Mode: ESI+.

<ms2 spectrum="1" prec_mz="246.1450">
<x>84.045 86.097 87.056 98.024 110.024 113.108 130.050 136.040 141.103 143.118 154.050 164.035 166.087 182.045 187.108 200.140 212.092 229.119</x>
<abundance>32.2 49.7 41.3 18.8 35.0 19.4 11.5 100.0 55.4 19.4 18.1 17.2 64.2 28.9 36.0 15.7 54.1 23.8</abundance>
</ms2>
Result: [M+H]+ of C10H19N3O4; a weak lead is Asn-Leu, CC(C)CC(NC(=O)C(N)CC(N)=O)C(=O)O or something close to it. Likely class: Carboxylic acids and derivatives. RT = 3.1 min.
Peak formulas, by exact mass: m/z 229.119 C10H17N2O4+ loss of NH3; m/z 200.140 C9H18N3O2+ loss of CH2O2; m/z 187.108 C8H15N2O3+ loss of C2H5NO; m/z 166.087 C9H12NO2+ loss of CH8N2O2; m/z 154.050 C7H8NO3+ loss of C3H12N2O; m/z 143.118 C7H15N2O+; m/z 141.103 C7H13N2O+; m/z 136.040 C7H6NO2+; m/z 130.050 C5H8NO3+; m/z 113.108 C6H13N2+; m/z 110.024 C5H4NO2+; m/z 98.024 C4H4NO2+; m/z 87.056 C3H7N2O+; m/z 86.097 C5H12N+; m/z 84.045 C4H6NO+
Possible structures for C10H19N3O4 [M+H]+ (probability): Asn-Leu, CC(C)CC(NC(=O)C(N)CC(N)=O)C(=O)O (0.40); Asparaginyl-Isoleucine, CCC(C)C(NC(=O)C(N)CC(N)=O)C(=O)O (0.05); none of these (0.55)

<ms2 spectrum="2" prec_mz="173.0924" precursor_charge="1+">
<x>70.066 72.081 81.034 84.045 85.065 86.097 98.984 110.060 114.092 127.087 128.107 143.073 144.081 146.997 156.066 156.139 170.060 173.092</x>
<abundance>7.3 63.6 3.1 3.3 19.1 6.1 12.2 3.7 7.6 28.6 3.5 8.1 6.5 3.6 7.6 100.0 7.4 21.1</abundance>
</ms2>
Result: Best ion formula, uncertain: C7H13N2O3+. RT = 3.2 min

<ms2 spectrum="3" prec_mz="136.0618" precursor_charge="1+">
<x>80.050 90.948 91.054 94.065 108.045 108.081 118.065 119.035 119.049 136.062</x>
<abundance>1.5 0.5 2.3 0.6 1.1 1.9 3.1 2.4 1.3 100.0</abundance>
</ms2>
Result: The ion is C5H6N5+. RT = 3.2 min

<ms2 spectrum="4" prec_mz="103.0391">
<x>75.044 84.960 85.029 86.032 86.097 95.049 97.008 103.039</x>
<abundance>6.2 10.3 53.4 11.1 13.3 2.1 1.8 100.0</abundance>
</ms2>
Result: Neutral losses: H2O to 85.029, CO to 75.044. By mass alone: 85.029 C4H5O2+, 75.044 C3H7O2+. RT = 3.2 min

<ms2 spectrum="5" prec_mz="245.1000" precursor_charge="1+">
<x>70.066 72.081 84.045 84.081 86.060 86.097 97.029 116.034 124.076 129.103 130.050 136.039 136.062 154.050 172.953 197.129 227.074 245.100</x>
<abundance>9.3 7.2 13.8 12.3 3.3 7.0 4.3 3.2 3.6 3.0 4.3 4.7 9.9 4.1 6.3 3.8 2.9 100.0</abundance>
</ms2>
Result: By mass alone: 136.062 C5H6N5+, 129.103 C6H13N2O+, 124.076 C7H10NO+, 86.097 C5H12N+, 86.060 C4H8NO+, 84.081 C5H10N+, 84.045 C4H6NO+, 72.081 C4H10N+, 70.066 C4H8N+. Commonly read as 136.062 (protonated adenine), 86.097 (leucine or isoleucine immonium), 84.081 (lysine or pipecolate immonium), though other structures fit. RT = 3.3 min

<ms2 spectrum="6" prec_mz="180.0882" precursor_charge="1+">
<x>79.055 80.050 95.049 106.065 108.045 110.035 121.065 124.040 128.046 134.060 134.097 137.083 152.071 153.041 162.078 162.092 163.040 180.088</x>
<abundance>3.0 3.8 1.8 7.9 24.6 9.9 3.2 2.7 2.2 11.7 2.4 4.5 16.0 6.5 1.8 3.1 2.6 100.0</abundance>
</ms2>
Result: [M+H]+ of C7H9N5O; a weak lead is CN(C)c1nc2nc[nH]c2c(=O)[nH]1 or something close to it. RT = 3.3 min

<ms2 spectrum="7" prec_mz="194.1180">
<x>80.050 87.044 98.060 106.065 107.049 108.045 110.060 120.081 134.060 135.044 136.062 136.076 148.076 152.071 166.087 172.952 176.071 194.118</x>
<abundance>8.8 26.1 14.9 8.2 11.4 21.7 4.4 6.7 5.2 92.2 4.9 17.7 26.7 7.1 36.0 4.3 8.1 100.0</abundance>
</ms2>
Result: Ion C11H16NO2+, likely [M+H]+ of C11H15NO2; structure open. RT = 3.3 min.
Peak formulas, by exact mass: m/z 194.118 C11H16NO2+ precursor; m/z 166.087 C9H12NO2+ loss of C2H4; m/z 152.071 C8H10NO2+ loss of C3H6; m/z 148.076 C9H10NO+ loss of C2H6O; m/z 136.076 C8H10NO+ loss of C3H6O; m/z 135.044 C8H7O2+ loss of C3H9N; m/z 134.060 C8H8NO+ loss of C3H8O; m/z 120.081 C8H10N+ loss of C3H6O2; m/z 110.060 C6H8NO+ loss of C5H8O; m/z 108.045 C6H6NO+ loss of C5H10O; m/z 107.049 C7H7O+ loss of C4H9NO; m/z 106.065 C7H8N+ loss of C4H8O2; m/z 98.060 C5H8NO+ loss of C6H8O; m/z 87.044 C4H7O2+; m/z 80.050 C5H6N+
Possible structures (probability): isoproterenol, CC(C)NCC(O)c1ccc(O)c(O)c1 as [M+H-H2O]+ (0.05); 2-phenyl-2-(propylamino)acetic acid, CCCNC(C(=O)O)c1ccccc1 as [M+H]+ (0.05); 2-phenyl-2-(propan-2-ylamino)acetic acid, CC(C)NC(C(=O)O)c1ccccc1 as [M+H]+ (0.03); none of these (0.87)

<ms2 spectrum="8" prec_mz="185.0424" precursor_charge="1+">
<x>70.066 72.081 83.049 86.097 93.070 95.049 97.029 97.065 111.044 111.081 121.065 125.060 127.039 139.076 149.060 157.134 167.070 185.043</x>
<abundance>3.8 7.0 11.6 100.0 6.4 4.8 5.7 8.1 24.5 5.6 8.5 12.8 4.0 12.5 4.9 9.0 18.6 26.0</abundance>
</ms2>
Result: By mass alone: 83.049 C5H7O+. RT = 3.3 min

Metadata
Source: Solanum lycopersicum
Mass spectrometer: Q Exactive
Study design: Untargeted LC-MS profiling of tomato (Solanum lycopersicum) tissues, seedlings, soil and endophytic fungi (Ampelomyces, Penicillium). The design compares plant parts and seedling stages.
This injection: method: Scherzo column, positive ESI, Q Exactive; material: Skin; extract: methanol-water (1:1)
Data set: Tomato Endophyte Positive Mode
Tags: Tomato, Endophyte
